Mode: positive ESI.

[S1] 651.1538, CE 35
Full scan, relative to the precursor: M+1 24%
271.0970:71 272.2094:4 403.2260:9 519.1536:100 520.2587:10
Ranked ion formulas (unconfirmed): C23H32N4O16P+ 0.08. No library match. It comes off at 47.5 min.

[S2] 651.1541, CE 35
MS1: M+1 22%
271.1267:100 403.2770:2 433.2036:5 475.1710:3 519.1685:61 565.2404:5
The ion is C29H31O17+. This scan alone may not settle the call. Some main peaks are unassigned, so the spectrum may be mixed. It comes off at 48.3 min.

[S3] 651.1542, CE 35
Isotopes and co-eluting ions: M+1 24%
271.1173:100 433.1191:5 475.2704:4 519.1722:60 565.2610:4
Ranked ion formulas (unconfirmed): C27H32NaO17+ 0.13. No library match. It comes off at 48.2 min.

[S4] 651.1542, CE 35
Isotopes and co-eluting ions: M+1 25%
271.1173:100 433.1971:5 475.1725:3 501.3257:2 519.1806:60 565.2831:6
Ranked ion formulas (unconfirmed): C23H32N4O16P+ 0.15. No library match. It comes off at 47.8 min.

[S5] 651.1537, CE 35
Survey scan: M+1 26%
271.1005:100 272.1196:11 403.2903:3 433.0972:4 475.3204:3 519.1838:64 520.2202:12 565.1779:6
The ion is C29H31O17+. This scan alone may not settle the call. It comes off at 48.3 min.

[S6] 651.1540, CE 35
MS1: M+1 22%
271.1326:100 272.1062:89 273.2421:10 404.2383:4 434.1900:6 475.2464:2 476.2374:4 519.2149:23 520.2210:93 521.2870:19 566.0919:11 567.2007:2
The ion is C29H31O17+. This scan alone may not settle the call. It comes off at 48.3 min.

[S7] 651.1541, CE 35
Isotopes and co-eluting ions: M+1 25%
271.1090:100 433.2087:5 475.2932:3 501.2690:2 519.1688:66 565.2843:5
Ranked ion formulas (unconfirmed): C23H32N4O16P+ 0.18. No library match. It comes off at 48.0 min.

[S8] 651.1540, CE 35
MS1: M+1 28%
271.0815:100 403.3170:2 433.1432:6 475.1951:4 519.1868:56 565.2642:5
Ranked ion formulas (unconfirmed): C33H33O10P2+ 0.10. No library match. It comes off at 47.9 min.

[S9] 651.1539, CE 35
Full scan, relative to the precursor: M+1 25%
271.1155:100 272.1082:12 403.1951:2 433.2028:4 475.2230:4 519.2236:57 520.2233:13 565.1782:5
The ion is C29H31O17+. This scan alone may not settle the call. It comes off at 48.4 min.

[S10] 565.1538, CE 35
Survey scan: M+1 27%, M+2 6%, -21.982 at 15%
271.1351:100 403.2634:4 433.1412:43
Ion formula probably C26H29O14+. This scan alone may not settle the call. It comes off at 47.2 min.

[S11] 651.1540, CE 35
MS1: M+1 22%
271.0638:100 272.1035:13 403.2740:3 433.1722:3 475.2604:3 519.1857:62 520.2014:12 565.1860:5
The ion is C29H31O17+. This scan alone may not settle the call. It comes off at 48.3 min.

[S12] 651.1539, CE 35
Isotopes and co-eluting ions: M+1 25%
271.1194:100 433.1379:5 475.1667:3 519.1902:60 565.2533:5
The ion is C29H31O17+. This scan alone may not settle the call. It comes off at 48.3 min.

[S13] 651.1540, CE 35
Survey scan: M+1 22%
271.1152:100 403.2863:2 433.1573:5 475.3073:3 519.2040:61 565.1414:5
The ion is C29H31O17+. This scan alone may not settle the call. It comes off at 48.3 min.

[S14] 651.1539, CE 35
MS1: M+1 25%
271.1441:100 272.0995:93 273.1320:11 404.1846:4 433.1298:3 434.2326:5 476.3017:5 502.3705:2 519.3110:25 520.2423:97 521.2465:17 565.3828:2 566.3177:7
The ion is C29H31O17+. This scan alone may not settle the call. Some main peaks are unassigned, so the spectrum may be mixed. It comes off at 48.3 min.

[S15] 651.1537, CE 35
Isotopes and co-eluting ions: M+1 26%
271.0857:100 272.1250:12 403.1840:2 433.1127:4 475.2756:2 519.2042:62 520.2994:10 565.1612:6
The ion is C29H31O17+. This scan alone may not settle the call. Some main peaks are unassigned, so the spectrum may be mixed. It comes off at 48.4 min.

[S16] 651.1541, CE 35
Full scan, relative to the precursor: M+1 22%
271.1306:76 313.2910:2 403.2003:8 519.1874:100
Ranked ion formulas (unconfirmed): C23H32N4O16P+ 0.12. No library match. It comes off at 47.5 min.

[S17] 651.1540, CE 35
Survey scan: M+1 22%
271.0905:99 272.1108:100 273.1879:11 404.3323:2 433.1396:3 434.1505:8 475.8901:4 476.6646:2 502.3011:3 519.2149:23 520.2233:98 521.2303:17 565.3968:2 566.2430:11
The ion is C29H31O17+. This scan alone may not settle the call. Some main peaks are unassigned, so the spectrum may be mixed. It comes off at 48.3 min.

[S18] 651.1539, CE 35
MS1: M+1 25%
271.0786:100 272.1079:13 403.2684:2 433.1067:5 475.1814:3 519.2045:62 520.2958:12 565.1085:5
The ion is C29H31O17+. This scan alone may not settle the call. It comes off at 48.3 min.

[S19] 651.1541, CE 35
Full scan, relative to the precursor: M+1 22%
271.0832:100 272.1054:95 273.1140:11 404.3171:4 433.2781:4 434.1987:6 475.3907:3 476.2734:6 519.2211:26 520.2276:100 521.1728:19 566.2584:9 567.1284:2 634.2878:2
The ion is C29H31O17+. This scan alone may not settle the call. It comes off at 48.3 min.

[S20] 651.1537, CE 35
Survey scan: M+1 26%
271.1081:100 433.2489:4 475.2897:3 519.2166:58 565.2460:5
The ion is C29H31O17+. This scan alone may not settle the call. Some main peaks are unassigned, so the spectrum may be mixed. It comes off at 48.4 min.

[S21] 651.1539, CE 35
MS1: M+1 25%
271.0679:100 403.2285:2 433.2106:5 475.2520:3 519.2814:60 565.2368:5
The ion is C29H31O17+. This scan alone may not settle the call. It comes off at 48.4 min.

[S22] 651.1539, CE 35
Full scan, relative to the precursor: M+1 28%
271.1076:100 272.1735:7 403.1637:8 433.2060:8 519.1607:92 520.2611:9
Ranked ion formulas (unconfirmed): C23H32N4O16P+ 0.08. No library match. It comes off at 47.4 min.

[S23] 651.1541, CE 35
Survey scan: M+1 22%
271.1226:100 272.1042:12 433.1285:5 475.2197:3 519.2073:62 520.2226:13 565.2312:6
The ion is C29H31O17+. This scan alone may not settle the call. Some main peaks are unassigned, so the spectrum may be mixed. It comes off at 48.3 min.

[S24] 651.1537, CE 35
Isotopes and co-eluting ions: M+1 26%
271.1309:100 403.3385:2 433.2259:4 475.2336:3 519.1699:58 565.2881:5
The ion is C29H31O17+. This scan alone may not settle the call. It comes off at 48.3 min.

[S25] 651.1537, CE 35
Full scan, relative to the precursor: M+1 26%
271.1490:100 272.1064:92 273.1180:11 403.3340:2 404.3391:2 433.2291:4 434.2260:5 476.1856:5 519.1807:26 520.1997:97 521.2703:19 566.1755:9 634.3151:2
The ion is C29H31O17+. This scan alone may not settle the call. It comes off at 48.4 min.

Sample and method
Listed for the study as a whole: Petroselinum crispum, blank sample
Mass spectrometer: LTQ-FT (Thermo Fisher Scientific)
Run details: cultivar: Paramount; treatment: cultivation shelf grown, 15N labeled; organism: Petroselinum crispum
Dataset: LC-MS analysis of parsley
Repository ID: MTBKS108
